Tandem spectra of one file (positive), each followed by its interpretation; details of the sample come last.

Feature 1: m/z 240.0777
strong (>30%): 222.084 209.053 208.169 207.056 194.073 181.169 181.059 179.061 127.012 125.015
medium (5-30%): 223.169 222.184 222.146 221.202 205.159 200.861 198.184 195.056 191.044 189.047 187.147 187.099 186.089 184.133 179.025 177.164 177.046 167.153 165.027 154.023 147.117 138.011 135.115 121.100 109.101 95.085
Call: Mass differences fit CH3NO to 195.056, CH2O2 to 194.073. C12H15ClNO2+; most likely C12H14ClNO2 as [M+H]+. No structure assigned. Observed at 364 s.

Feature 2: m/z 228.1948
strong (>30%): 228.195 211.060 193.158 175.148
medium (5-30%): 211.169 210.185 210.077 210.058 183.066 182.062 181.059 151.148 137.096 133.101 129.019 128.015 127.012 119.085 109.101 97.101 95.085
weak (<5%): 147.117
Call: Mass differences fit NH3 to 211.169, H2O to 210.185, H2O + NH3 to 193.158. Composition C13H26NO2+; not identified further. Observed at 366 s.
Chance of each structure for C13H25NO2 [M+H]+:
- 13-aminotridec-8-enoic acid, NCCCCC=CCCCCCCC(=O)O: 16%
- other: 84%

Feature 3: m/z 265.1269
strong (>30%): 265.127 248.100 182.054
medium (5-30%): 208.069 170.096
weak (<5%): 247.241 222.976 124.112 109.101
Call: Mass differences fit NH3 to 248.100. By mass alone: 109.101 C8H13+. Observed at 415 s.

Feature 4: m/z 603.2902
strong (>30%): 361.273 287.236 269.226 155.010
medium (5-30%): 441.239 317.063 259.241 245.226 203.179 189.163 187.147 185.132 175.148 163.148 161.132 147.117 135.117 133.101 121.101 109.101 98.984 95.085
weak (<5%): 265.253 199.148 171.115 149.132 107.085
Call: Mass differences fit C6H10O5 to 441.239. Ion formula probably C29H48O11P+. Observed at 651 s.

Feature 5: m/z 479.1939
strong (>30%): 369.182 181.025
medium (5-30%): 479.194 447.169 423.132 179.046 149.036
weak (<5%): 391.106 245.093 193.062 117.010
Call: Mass differences fit CH4O to 447.169. Ranked ion formulas (unconfirmed): C21H37O8P2+ 0.23. Observed at 710 s.

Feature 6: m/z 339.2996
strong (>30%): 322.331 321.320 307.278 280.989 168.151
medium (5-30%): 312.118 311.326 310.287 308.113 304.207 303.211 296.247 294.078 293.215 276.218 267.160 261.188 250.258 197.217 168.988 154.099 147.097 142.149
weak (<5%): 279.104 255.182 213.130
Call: Ion formula probably C20H39N2O2+. Another ion of the same compound would help confirm this. Observed at 559 s.

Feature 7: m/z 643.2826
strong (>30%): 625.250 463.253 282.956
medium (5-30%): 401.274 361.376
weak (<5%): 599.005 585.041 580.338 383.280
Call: Composition C29H49NaO12P+; not identified further. A better scan would help confirm this. Observed at 730 s.

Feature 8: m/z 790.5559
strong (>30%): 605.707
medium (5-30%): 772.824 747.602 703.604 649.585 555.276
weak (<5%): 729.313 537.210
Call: Ion formula probably C42H81NO10P+. Much of the strong signal is not assigned to this ion. Observed at 342 s.

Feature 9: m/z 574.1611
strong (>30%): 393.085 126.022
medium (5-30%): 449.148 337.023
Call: Ranked ion formulas (unconfirmed): C30H28N3O7S+ 0.14. Observed at 176 s.

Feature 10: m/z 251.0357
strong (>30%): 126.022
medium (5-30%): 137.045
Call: The ion at 126.022 would be the monomer if this is a proton-bound dimer. By mass alone: 137.045 C5H5N4O+. Ranked ion formulas (unconfirmed): C12H9ClFN2O+ 0.16. Observed at 174 s.

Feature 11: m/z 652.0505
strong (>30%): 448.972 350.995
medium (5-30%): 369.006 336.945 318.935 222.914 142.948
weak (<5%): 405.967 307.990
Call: Reads as inorganic or metal-containing ion. Observed at 153 s.

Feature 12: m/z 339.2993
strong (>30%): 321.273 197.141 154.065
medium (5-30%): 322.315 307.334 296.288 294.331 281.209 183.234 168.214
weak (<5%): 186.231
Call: Composition C20H39N2O2+; not identified further. A better scan would help confirm this. Observed at 490 s.

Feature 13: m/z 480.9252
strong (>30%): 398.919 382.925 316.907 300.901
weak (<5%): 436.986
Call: Reads as inorganic or metal-containing ion. Observed at 205 s.

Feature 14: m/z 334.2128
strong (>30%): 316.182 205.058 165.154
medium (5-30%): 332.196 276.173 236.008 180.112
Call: Ion formula probably C18H33KNO2+. Another ion of the same compound would help confirm this. Observed at 624 s.

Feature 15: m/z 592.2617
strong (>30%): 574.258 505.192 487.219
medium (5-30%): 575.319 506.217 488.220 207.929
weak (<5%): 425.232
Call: Composition C28H44NNaO9P+; not identified further. A better scan would help confirm this. Observed at 766 s.

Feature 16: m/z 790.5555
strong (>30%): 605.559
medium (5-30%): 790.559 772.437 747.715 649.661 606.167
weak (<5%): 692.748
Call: Ion formula probably C42H81NO10P+. Observed at 408 s.

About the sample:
Sample origin: Mus musculus
Instrument: LTQ Orbitrap Velos
Time: 2 days
Treatment: West Nile virus E218A mutant
Material: brain cortex
Method: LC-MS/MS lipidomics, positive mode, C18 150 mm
Extract: MPLEx chloroform/methanol, lipid phase
Strain: C57BL/6J
Project: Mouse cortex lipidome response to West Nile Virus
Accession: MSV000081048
